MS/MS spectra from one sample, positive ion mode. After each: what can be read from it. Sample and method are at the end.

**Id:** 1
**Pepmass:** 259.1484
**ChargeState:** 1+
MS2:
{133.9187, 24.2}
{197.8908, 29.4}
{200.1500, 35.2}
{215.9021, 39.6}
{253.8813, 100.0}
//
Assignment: Reads as inorganic or metal-containing ion. This scan alone may not settle the call. (p = 0.78). tR 740 s. Collision energy 30.

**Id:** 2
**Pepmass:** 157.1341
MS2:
{53.0388, 4.2} C4H5+
{70.0653, 6.7} C4H8N+ loss of C4H9NO
{95.0496, 22.4}
{96.0809, 12.0} C6H10N+ loss of C2H7NO
{105.0449, 6.3}
{113.1076, 100.0} C6H13N2+ loss of C2H4O
{114.0919, 20.1} C6H12NO+ loss of C2H5N
{141.0009, 20.9}
{157.1343, 10.7} precursor
//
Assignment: C8H17N2O+; most likely C8H16N2O as [M+H]+. No structure assigned. (p = 0.86). tR 740 s. Collision energy 30.

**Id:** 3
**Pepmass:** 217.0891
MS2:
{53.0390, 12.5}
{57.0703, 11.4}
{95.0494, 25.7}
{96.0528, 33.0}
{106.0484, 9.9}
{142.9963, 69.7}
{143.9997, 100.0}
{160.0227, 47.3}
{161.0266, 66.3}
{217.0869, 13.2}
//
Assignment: Probably not a sample metabolite as such: magnesium adduct ion, MgC4H16N3O4Na+. (p = 0.55). tR 741 s. Collision energy 30.

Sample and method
Source: Homo sapiens
MS platform: Thermo Q Exactive Plus Orbitrap
This injection: time: time point 1; material: jejunum lumen supernatant; method: HILIC, positive mode; factor: Time point 1
Study: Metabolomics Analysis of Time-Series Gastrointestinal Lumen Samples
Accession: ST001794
